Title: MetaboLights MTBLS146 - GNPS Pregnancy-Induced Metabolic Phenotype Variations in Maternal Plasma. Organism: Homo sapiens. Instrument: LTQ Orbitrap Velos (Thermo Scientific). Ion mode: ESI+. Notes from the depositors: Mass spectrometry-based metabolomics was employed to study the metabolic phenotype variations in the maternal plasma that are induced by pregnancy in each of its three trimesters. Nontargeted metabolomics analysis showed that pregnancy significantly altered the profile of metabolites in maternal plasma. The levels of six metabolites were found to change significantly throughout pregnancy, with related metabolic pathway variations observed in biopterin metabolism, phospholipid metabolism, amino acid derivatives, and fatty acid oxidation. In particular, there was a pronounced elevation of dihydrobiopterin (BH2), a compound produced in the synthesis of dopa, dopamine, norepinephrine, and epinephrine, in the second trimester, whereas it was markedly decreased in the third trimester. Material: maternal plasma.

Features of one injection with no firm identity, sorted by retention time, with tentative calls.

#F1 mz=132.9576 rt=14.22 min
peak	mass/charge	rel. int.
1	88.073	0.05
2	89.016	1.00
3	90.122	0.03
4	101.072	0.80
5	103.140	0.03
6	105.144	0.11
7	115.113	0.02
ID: Likely inorganic or metal-containing ion. A better scan would help confirm this.

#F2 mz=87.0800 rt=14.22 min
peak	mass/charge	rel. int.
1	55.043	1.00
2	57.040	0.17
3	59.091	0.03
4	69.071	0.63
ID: Ion formula C5H11O+; adduct and structure open. A better scan would help confirm this. Much of the strong signal is not assigned to this ion.

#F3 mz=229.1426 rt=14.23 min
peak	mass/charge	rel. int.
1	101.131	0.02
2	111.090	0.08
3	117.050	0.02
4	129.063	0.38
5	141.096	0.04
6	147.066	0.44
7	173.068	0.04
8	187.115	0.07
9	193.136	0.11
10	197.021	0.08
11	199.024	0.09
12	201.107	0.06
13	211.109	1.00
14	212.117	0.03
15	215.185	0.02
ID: Best ion formula, uncertain: C12H21O4+. A better scan would help confirm this. Much of the strong signal is not assigned to this ion.

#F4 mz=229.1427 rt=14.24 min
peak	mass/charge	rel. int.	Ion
1	71.029	0.02
2	111.063	0.06
3	129.068	0.40
4	141.140	0.06
5	147.061	0.49
6	173.171	0.02
7	182.965	0.02
8	185.078	0.02
9	187.084	0.07
10	193.079	0.10
11	197.052	0.08
12	198.976	0.07
13	201.065	0.05
14	211.132	1.00	C12H19O3+
15	211.761	0.04
ID: Best ion formula, uncertain: C12H21O4+. A better scan would help confirm this.

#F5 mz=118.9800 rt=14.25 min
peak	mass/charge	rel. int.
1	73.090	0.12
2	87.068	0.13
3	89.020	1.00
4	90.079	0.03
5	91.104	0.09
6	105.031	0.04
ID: Likely inorganic or metal-containing ion. A better scan would help confirm this.

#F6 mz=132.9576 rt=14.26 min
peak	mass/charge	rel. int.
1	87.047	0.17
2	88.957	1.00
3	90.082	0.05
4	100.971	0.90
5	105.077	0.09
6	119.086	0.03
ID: Likely inorganic or metal-containing ion. A better scan would help confirm this.

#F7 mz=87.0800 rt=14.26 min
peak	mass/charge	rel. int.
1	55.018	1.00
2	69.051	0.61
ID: Best ion formula, uncertain: C5H11O+. A better scan would help confirm this. Much of the strong signal is not assigned to this ion.

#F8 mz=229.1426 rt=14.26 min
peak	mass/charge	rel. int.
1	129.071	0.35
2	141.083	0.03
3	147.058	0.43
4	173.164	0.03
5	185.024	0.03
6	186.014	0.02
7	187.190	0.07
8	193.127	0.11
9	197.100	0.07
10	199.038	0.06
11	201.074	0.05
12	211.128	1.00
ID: Best ion formula, uncertain: C12H21O4+. A better scan would help confirm this. Much of the strong signal is not assigned to this ion.

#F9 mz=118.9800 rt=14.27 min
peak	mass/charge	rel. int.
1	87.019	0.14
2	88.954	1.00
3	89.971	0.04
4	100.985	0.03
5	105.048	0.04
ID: Likely inorganic or metal-containing ion.

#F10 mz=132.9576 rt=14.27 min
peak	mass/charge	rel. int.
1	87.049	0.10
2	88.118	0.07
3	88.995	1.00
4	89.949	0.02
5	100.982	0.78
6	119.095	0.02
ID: Likely inorganic or metal-containing ion. A better scan would help confirm this.

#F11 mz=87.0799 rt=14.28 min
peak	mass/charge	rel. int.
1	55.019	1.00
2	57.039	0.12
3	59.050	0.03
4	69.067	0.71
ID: Best ion formula, uncertain: C5H11O+. A better scan would help confirm this. Much of the strong signal is not assigned to this ion.

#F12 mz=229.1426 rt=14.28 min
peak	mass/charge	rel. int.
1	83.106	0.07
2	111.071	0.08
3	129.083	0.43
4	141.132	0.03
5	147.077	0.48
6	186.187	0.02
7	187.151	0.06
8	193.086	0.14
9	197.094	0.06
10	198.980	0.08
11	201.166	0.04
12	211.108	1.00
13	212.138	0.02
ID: Best ion formula, uncertain: C12H21O4+. A better scan would help confirm this. Much of the strong signal is not assigned to this ion.

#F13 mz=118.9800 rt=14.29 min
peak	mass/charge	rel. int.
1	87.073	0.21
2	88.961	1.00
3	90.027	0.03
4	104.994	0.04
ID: Likely inorganic or metal-containing ion. A better scan would help confirm this.

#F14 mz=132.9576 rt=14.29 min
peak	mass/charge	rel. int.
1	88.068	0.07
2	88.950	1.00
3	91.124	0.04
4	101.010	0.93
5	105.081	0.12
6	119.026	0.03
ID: Likely inorganic or metal-containing ion. A better scan would help confirm this.

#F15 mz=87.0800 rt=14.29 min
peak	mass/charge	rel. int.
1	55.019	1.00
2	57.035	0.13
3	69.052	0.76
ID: Best ion formula, uncertain: C5H11O+. A better scan would help confirm this. Much of the strong signal is not assigned to this ion.

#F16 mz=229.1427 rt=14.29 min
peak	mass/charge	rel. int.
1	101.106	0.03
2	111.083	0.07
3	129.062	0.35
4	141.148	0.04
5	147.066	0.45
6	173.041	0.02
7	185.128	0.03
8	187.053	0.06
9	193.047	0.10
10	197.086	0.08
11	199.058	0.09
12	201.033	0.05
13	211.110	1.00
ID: Best ion formula, uncertain: C12H21O4+. A better scan would help confirm this. Much of the strong signal is not assigned to this ion.
